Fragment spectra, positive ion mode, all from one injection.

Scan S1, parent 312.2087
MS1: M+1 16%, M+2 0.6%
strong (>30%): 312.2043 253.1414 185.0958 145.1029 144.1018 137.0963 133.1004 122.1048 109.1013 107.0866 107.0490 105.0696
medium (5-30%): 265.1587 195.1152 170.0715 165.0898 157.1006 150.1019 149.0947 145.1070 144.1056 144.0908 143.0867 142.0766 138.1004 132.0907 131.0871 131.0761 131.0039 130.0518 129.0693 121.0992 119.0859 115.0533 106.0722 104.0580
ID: Low-mass fragments fit 143.0867 C11H11+, 119.0859 C9H11+, 109.1013 C8H13+, 107.0866 C8H11+. Retention 6.3 min. Energy setting: 15.

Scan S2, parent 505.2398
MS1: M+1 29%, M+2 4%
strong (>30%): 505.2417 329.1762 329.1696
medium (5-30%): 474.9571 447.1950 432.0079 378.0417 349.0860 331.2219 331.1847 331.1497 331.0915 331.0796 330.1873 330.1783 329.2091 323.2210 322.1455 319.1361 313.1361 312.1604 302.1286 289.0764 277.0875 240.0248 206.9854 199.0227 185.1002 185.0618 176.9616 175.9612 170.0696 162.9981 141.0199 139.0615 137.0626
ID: The ion is C25H38NaO9+. This scan alone may not settle the call. Retention 6.3 min. Energy setting: 15.

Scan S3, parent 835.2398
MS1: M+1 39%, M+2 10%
strong (>30%): 429.1151
medium (5-30%): 588.2190 430.1233 430.1130 429.2563 411.1033 253.0825 [C14H14NaO3+] 253.0757 215.0875
weak (<5%): 431.1197 331.0878 [C10H19O12+] 296.1251 281.1003
ID: Likely formula C20H22O9 ([2M+Na]+, ion C40H44NaO18+). Another ion of the same compound would help confirm this. (p = 0.74). Retention 6.4 min. Energy setting: 15.

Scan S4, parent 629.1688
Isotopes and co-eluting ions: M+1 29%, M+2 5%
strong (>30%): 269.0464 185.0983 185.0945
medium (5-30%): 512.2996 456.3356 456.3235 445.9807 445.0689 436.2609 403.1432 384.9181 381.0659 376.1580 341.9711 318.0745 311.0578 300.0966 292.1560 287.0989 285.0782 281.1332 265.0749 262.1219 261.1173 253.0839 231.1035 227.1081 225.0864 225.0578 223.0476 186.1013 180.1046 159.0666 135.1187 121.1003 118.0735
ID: Likely multiply charged ion. Another ion of the same compound would help confirm this. (p = 0.90). Retention 6.4 min. Energy setting: 15.

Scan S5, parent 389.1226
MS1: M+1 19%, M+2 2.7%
strong (>30%): 185.0966 [C13H13O+]
medium (5-30%): 186.0998 170.0729 154.0777 153.0702 [C12H9+]
weak (<5%): 169.0653 [C12H9O+] 155.0854 [C12H11+]
ID: Tentative composition C20H21O8+. (p = 0.76). Retention 6.5 min. Energy setting: 15.

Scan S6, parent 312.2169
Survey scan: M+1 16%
strong (>30%): 312.2170 [precursor] 144.1029 [C7H14NO2+]
medium (5-30%): 267.0738 253.1430 [C14H21O4+ (C3H9N lost)] 155.0610 151.1127 [C10H15O+] 133.1021 [C10H13+] 129.0795 123.1170 [C9H15+] 109.0645 [C7H9O+] 107.0860 [C8H11+] 105.0707 [C8H9+]
weak (<5%): 255.1573 [C14H23O4+ (C3H7N lost)] 250.7209 221.0697 215.1421 [C15H19O+ (C2H11NO3 lost)] 199.1153 193.0754 190.1097 185.0611 183.0681 183.0549 173.1237 171.0817 [C12H11O+] 169.1218 [C10H17O2+] 169.0663 [C12H9O+] 167.0853 [C13H11+] 167.0573 161.0924 153.1275 [C10H17O+] 145.1058 141.0712 [C11H9+] 135.1140 128.0632 123.0837 109.1012 [C8H13+]
ID: Tentative composition C17H30NO4+. Class: Fatty Acyls. (p = 0.86). Retention 6.5 min. Energy setting: 15.

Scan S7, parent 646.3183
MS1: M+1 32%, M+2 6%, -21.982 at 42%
strong (>30%): 470.2872 [C26H41NNaO5+]
medium (5-30%): 646.3186 [precursor] 471.2903
ID: Tentative composition C32H49NNaO11+. Another ion of the same compound would help confirm this. (p = 0.68). Retention 6.6 min. Energy setting: 15.

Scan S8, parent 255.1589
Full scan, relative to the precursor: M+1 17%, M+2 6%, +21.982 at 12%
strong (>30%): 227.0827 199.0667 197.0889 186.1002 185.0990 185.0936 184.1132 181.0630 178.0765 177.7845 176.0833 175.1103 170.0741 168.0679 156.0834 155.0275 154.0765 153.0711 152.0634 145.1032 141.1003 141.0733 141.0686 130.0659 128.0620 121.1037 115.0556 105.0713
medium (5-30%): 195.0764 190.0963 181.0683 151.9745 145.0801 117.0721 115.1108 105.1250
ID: Tentative composition C14H23O4+. This scan alone may not settle the call. Some main peaks are unassigned, so the spectrum may be mixed. Retention 6.7 min. Energy setting: 15.

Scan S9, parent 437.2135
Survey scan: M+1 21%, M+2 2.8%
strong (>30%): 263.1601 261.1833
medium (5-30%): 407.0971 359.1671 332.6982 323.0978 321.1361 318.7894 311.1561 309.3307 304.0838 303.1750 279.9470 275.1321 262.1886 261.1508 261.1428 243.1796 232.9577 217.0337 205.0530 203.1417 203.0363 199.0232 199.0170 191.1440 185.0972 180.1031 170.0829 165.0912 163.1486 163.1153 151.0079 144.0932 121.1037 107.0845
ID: Precursor loses C6H8O6 to 261.1833. Low-mass fragments fit 163.1486 C12H19+. Ranked ion formulas (unconfirmed): C18H33N2O10+ (score 0.18, explains 84%). Retention 6.7 min. Energy setting: 15.

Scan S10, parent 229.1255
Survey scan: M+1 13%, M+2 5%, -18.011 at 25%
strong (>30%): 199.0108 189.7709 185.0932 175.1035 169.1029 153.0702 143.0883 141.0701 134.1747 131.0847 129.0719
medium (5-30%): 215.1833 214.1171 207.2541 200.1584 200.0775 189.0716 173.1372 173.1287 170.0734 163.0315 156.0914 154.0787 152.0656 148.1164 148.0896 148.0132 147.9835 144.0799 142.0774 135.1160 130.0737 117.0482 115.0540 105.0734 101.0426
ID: Unassigned. Retention 6.8 min. Energy setting: 15.

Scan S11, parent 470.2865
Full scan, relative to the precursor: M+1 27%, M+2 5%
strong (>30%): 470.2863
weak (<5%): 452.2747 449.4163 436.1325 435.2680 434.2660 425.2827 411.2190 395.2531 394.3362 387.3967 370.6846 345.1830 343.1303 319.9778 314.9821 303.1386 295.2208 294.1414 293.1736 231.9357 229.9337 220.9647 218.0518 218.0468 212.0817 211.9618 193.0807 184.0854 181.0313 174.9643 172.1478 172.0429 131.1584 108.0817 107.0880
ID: Precursor loses H2O to 452.2747, 2 H2O to 434.2660, C2H5NO2 to 395.2531. Low-mass fragments fit 108.0817 C7H10N+. Retention 6.8 min. Energy setting: 15.

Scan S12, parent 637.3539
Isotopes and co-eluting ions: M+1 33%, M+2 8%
strong (>30%): 637.3577 [precursor] 462.3282 461.3225 [C26H46NaO5+]
medium (5-30%): 622.9277 610.9448 463.3312 427.9276 413.2571 [C22H37O7+] 363.1072 [C16H20NaO8+] 362.1375 361.2007 321.0044 320.9977 318.9855 316.9831 235.9305 184.0716
weak (<5%): 509.0629 406.0284 375.1389 [C18H24NaO7+] 353.2499 323.0022 318.9757 314.9862 300.1581 277.0832 253.9382 240.0248 201.0329
ID: Tentative composition C32H54NaO11+. (p = 0.58). Retention 6.8 min. Energy setting: 15.

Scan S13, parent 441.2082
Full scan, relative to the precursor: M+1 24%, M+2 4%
strong (>30%): 381.2776 290.1215 267.1922 [C14H28NaO3+] 265.1762 [C14H26NaO3+] 185.1336 [C14H17+] 168.1021 133.1018 [C10H13+] 131.0501 [C9H7O+]
medium (5-30%): 426.2054 418.6834 334.1207 328.2045 322.2223 292.0914 275.9999 271.1489 251.0913 [C11H16NaO5+] 247.1558 [C12H23O5+] 233.9090 233.1961 233.1375 [C11H21O5+] 220.1425 217.1210 216.0784 209.1239 206.9655 200.0452 194.1450 180.1004 169.0579 158.0801 157.1033 149.0567 [C7H10NaO2+] 146.0676 133.1409 119.0846
ID: Likely formula C20H34O9 ([M+Na]+, ion C20H34NaO9+). This scan alone may not settle the call. (p = 0.89). Retention 6.9 min. Energy setting: 15.

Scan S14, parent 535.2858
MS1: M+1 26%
strong (>30%): 535.2842 [precursor] 361.2335 [C20H34NaO4+] 359.2531 [C21H36NaO3+] 359.2187 [C20H32NaO4+]
medium (5-30%): 518.1910 477.3214 474.1333 472.3493 433.3295 432.1667 430.7718 418.1635 393.1348 370.2007 363.2548 [C22H35O4+] 363.2433 362.2293 361.2626 361.1993 357.2391 [C21H34NaO3+] 344.2225 287.1618 [C16H24NaO3+] 275.1373 269.1057 263.0949 261.1028 251.0969 229.0754 221.0838 217.1537 199.0418 180.1045 173.0965 [C12H13O+] 154.9718 131.0872 105.0703 [C8H9+]
ID: Likely formula C27H44O9 ([M+Na]+, ion C27H44NaO9+). Class: Steroids and steroid derivatives. This scan alone may not settle the call. (p = 0.92). Retention 6.9 min. Energy setting: 15.
Ranked candidates for C27H44O9 [M+Na]+: 8% Pregnanetriol 3a-O-b-glucuronide, CC(O)C1(O)CCC2C3CCC4CC(OC5OC(C(=O)O)C(O)C(O)C5O)CCC4(C)C3CCC21C; 4% CC(O)C1CCC2C3CC(O)C4CC(OC5OC(C(=O)O)C(O)C(O)C5O)CCC4(C)C3CCC12C; 88% other

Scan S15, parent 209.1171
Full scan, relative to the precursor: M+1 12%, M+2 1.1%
strong (>30%): 153.0555 [C8H9O3+ (C4H8 lost)] 139.0395 [C7H7O3+ (C5H10 lost)] 135.0440 [C8H7O2+ (C4H10O lost)]
medium (5-30%): 209.1190 [precursor] 209.1138 193.0185 192.0684 167.0842 154.0602 153.0698 140.0476 136.0483 121.0320 121.0281 [C7H5O2+ (C5H12O lost)] 115.0554 [C9H7+ (C3H10O3 lost)] 109.0652 [C7H9O+] 107.0502 [C7H7O+]
weak (<5%): 152.0618 137.0455 107.0850 [C8H11+]
ID: Likely formula C12H16O3 ([M+H]+, ion C12H17O3+). (p = 0.83). Retention 6.9 min. Energy setting: 15.

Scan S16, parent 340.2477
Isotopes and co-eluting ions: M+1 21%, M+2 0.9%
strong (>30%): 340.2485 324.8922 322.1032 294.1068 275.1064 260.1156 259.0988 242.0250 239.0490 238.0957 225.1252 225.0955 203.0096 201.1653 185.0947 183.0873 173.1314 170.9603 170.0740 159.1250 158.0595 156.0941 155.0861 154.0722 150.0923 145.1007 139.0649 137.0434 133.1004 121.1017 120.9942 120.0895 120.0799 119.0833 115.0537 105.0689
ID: Tentative composition C19H34NO4+. Some main peaks are unassigned, so the spectrum may be mixed. Retention 7.0 min. Energy setting: 15.

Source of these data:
MS platform: Waters SYNAPT G2-S
